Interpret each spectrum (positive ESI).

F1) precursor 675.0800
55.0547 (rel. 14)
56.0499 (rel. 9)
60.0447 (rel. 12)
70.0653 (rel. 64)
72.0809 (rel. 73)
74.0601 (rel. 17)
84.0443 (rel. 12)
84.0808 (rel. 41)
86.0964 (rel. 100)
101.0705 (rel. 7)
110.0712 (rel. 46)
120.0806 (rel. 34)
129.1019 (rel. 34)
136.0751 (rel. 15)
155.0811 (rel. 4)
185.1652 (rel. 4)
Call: By mass alone: 110.0712 C5H8N3+, 86.0964 C5H12N+, 84.0808 C5H10N+, 72.0809 C4H10N+, 70.0653 C4H8N+. Formula: undetermined. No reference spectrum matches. Eluted at 4.5 min.

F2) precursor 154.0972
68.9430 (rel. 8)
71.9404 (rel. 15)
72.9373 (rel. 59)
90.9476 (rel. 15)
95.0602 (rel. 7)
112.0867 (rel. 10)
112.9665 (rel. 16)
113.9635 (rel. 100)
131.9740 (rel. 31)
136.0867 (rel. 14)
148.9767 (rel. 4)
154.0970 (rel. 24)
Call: Mass differences fit H2O to 136.0867. Ion C7H12N3O+, likely [M+H]+ of C7H11N3O; structure open. Much of the strong signal is not assigned to this ion. Eluted at 11.8 min.

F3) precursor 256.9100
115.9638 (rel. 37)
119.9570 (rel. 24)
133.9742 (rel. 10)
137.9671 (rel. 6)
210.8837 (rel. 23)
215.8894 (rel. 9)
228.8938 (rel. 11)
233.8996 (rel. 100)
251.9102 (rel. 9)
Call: Reads as inorganic or metal-containing ion. Eluted at 11.9 min.

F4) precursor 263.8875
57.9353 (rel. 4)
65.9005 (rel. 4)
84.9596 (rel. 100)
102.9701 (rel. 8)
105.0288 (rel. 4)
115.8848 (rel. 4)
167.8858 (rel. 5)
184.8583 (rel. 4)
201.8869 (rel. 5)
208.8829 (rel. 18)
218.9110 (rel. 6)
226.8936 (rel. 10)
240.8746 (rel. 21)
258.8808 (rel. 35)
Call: Reads as inorganic or metal-containing ion. Eluted at 11.9 min.

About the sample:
Sample origin: Mus musculus
Mass spectrometer: Q Exactive
Study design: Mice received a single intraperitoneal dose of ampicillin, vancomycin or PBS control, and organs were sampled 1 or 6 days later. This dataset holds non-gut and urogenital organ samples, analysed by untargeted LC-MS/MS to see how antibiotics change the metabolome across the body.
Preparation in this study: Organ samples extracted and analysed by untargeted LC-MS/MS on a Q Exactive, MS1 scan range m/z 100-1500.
Sex: female
Title: ABX 3D Mouse Plates 22-28
